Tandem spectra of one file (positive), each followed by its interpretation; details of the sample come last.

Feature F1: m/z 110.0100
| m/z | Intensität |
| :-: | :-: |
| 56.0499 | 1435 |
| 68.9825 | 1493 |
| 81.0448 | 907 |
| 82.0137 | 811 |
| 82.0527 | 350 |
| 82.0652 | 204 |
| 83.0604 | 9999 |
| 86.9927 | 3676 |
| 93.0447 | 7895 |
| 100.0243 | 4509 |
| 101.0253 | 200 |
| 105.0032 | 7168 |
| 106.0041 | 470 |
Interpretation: Not annotated. RT 0.2 min.

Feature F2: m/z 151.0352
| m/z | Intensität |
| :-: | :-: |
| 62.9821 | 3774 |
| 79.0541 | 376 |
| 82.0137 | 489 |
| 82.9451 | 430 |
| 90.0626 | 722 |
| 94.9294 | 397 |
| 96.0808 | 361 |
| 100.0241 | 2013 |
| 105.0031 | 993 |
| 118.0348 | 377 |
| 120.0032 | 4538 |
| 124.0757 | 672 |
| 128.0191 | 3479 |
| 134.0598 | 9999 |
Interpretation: Probably not a sample metabolite as such: magnesium adduct ion, MgC5H7N2O2+. RT 0.2 min.

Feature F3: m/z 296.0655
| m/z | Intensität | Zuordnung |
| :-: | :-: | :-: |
| 86.0965 | 1449 | C5H12N+ |
| 104.1069 | 9999 | C5H14NO+ choline |
| 105.1104 | 281 |  |
| 169.9855 | 521 |  |
| 236.9924 | 2474 | C5H11KO6P+ (loss of C3H9N) |
| 296.0659 | 2423 | C8H20KNO6P+ (precursor) |
Interpretation: Likely Glycero-3-phosphocholine, C[N+](C)(C)CCOP(=O)([O-])OCC(O)CO (C8H20NO6P, [M+K]+). RT 0.3 min.
Structure candidates for C8H20NO6P [M+K]+, most likely first: Glycero-3-phosphocholine, C[N+](C)(C)CCOP(=O)([O-])OCC(O)CO, p=0.78; none of these, p=0.22

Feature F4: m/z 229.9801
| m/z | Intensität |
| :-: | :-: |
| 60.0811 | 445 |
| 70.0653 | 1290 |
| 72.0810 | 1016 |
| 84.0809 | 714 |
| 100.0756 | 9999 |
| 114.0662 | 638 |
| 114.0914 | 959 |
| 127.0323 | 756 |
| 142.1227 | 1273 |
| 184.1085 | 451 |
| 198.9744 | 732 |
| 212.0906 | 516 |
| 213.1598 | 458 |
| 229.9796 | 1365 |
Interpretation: Not annotated. RT 0.3 min.

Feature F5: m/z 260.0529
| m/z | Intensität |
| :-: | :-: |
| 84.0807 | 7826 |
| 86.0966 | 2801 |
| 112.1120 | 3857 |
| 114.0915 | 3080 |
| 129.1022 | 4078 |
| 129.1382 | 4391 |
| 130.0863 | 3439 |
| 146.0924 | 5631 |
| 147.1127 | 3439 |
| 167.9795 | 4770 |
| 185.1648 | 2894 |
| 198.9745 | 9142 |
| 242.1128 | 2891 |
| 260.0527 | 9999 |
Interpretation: Ion formula probably C11H11NNaO5+. This ion alone may not settle the call. Much of the strong signal is not assigned to this ion. RT 0.3 min.

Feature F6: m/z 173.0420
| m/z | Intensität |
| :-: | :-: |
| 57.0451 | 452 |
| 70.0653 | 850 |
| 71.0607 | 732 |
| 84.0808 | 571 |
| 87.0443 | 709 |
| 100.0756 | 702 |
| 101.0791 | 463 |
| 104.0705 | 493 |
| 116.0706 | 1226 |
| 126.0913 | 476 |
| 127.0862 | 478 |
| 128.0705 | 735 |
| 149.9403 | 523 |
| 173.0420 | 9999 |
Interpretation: Low-mass fragments fit 87.0443 C4H7O2+, 57.0451 C2H5N2+. RT 0.3 min.

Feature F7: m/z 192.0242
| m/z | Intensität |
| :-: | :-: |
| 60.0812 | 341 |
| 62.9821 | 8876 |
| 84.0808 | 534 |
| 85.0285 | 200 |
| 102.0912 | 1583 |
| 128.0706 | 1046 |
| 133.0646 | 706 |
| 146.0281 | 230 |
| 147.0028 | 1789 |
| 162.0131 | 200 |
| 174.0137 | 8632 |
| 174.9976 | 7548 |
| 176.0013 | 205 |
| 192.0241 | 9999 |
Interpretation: Precursor loses NH3 to 174.9976, H2O to 174.0137, CH3NO to 147.0028, C5H7NO3 to 62.9821. RT 0.3 min.

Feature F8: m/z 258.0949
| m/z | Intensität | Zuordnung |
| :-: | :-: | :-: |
| 70.0652 | 199 |  |
| 84.0441 | 272 |  |
| 84.0806 | 284 | C5H10N+ |
| 86.0965 | 533 | C5H12N+ |
| 96.0443 | 1091 | C5H6NO+ |
| 104.1069 | 6918 | C5H14NO+ |
| 105.1099 | 214 |  |
| 114.0657 | 200 |  |
| 124.9998 | 688 |  |
| 140.0681 | 2365 | C5H11NNaO2+ |
| 141.0709 | 218 |  |
| 184.0736 | 470 |  |
| 240.0833 | 219 |  |
| 258.0937 | 9999 | C9H17NNaO6+ (precursor) |
Interpretation: Ion formula probably C9H17NNaO6+. This ion alone may not settle the call. RT 0.3 min.

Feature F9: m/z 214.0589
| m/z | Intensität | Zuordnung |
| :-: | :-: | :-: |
| 55.0547 | 1376 | C4H7+ |
| 62.9821 | 1432 |  |
| 70.0652 | 2362 | C4H8N+ |
| 72.0810 | 1467 | C4H10N+ |
| 82.0652 | 9999 | C5H8N+ |
| 84.0808 | 720 | C5H10N+ |
| 96.0444 | 1378 | C5H6NO+ |
| 110.0710 | 742 | C5H8N3+ |
| 114.0658 | 723 | C4H8N3O+ (loss of C2H5KO2) |
| 115.0500 | 1197 | C4H7N2O2+ (loss of C2H6KNO) |
| 123.0917 | 1276 |  |
| 168.1021 | 1676 |  |
| 196.0595 | 736 |  |
| 196.1088 | 4316 |  |
Interpretation: Ion formula probably C6H13KN3O3+. RT 0.3 min.
Structure candidates for C6H13N3O3 [M+K]+, most likely first: Citrulline, NC(=O)NCCCC(N)C(=O)O, p=0.18; none of these, p=0.82

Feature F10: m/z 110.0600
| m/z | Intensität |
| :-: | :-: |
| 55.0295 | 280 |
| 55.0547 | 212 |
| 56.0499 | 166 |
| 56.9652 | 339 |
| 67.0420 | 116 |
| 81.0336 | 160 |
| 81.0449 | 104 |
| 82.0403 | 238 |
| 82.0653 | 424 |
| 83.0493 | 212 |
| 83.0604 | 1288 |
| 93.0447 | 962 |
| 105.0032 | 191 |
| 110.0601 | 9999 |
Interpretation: Ion formula probably C6H8NO+. RT 0.3 min.

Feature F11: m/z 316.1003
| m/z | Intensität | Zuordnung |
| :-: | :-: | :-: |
| 70.0654 | 1328 | C4H8N+ |
| 84.0445 | 325 | C4H6NO+ |
| 84.0809 | 1758 | C5H10N+ |
| 113.0210 | 389 | C3H6NaO3+ |
| 114.0660 | 328 |  |
| 121.0281 | 660 | C7H5O2+ |
| 128.1070 | 354 | C7H14NO+ |
| 129.1018 | 344 |  |
| 151.0385 | 381 | C8H7O3+ |
| 179.0337 | 728 | C9H7O4+ |
| 208.0577 | 660 | C8H11NNaO4+ |
| 226.0678 | 2793 | C8H13NNaO5+ (loss of C3H6O3) |
| 244.0791 | 1763 | C8H15NNaO6+ (loss of C3H4O2) |
| 316.1000 | 9999 | C11H19NNaO8+ (precursor) |
Interpretation: [M+Na]+ of C11H19NO8; best candidate, uncertain: N-Acetylmuramic Acid, CC(=O)NC1C(O)OC(CO)C(O)C1OC(C)C(=O)O. Class: Organooxygen compounds. RT 0.4 min.
Structure candidates for C11H19NO8 [M+Na]+, most likely first: N-Acetylmuramic Acid, CC(=O)NC1C(O)OC(CO)C(O)C1OC(C)C(=O)O, p=0.77; none of these, p=0.23

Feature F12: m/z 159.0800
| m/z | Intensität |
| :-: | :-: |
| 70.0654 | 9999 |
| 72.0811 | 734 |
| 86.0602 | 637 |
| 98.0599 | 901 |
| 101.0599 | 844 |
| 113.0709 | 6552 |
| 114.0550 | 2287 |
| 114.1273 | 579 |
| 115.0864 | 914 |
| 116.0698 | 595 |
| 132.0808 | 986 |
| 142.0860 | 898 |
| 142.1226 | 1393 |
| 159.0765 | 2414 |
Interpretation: No confident match or formula. RT 0.4 min.

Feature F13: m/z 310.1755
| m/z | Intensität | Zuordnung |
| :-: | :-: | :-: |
| 70.0654 | 9228 | C4H8N+ |
| 84.0809 | 702 | C5H10N+ |
| 98.0599 | 2228 | C5H8NO+ |
| 116.0705 | 2403 | C5H10NO2+ |
| 126.0549 | 2636 | C6H8NO2+ |
| 130.0860 | 350 |  |
| 136.0753 | 228 |  |
| 167.1178 | 790 | C9H15N2O+ |
| 195.1124 | 2114 | C10H15N2O2+ |
| 213.1232 | 9999 | C10H17N2O3+ (loss of C5H7NO) |
| 214.1269 | 535 |  |
| 310.1766 | 4353 | C15H24N3O4+ (precursor) |
Interpretation: Likely Pro-Pro-Pro, O=C(O)C1CCCN1C(=O)C1CCCN1C(=O)C1CCCN1 or a close isomer (C15H23N3O4, [M+H]+). Class: Polypeptides. RT 0.4 min.
Structure candidates for C15H23N3O4 [M+H]+, most likely first: Pro-Pro-Pro, O=C(O)C1CCCN1C(=O)C1CCCN1C(=O)C1CCCN1, p=0.79; none of these, p=0.21

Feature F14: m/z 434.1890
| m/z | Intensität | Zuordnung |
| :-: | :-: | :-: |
| 70.0655 | 842 | C4H8N+ |
| 72.0811 | 1959 | C4H10N+ |
| 84.0810 | 735 | C5H10N+ |
| 112.0396 | 306 | C5H6NO2+ |
| 112.1120 | 330 | C7H14N+ |
| 127.0866 | 1739 | C6H11N2O+ |
| 169.0969 | 4126 | C8H13N2O2+ |
| 183.1127 | 319 | C9H15N2O2+ |
| 201.0688 | 2783 | C8H13N2O2S+ |
| 272.1419 | 636 | C12H22N3O2S+ |
| 306.1321 | 322 |  |
| 323.1564 | 854 | C12H27N4O2S2+ |
| 416.1787 | 753 | C17H30N5O3S2+ (loss of H2O) |
| 434.1891 | 9999 | C17H32N5O4S2+ (precursor) |
Interpretation: C17H32N5O4S2+; most likely C17H31N5O4S2 as [M+H]+. No structure assigned. Class: Carboxylic acids and derivatives. RT 0.4 min.

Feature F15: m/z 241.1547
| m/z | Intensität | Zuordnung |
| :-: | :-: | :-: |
| 55.0547 | 233 | C4H7+ |
| 58.0655 | 224 | C3H8N+ |
| 70.0653 | 207 | C4H8N+ |
| 72.0809 | 209 | C4H10N+ |
| 82.0650 | 195 | C5H8N+ |
| 84.0442 | 177 | C4H6NO+ |
| 84.0810 | 819 | C5H10N+ |
| 101.0595 | 277 | C5H9O2+ |
| 126.0549 | 417 | C6H8NO2+ |
| 140.0702 | 216 | C7H10NO2+ |
| 195.1117 | 180 |  |
| 196.0954 | 511 |  |
| 224.0899 | 1733 |  |
| 241.1543 | 9999 | C12H21N2O3+ (precursor) |
Interpretation: Ion formula probably C12H21N2O3+. A better scan would help confirm this. RT 0.4 min.

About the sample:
Organism: Rattus
Instrument: Q Exactive
Preparation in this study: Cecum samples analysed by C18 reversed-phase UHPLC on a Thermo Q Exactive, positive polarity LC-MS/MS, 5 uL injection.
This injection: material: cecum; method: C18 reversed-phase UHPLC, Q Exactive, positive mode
Data set: SEED - Rat Cecum
Tags: SEED, CMI, rat, cecum
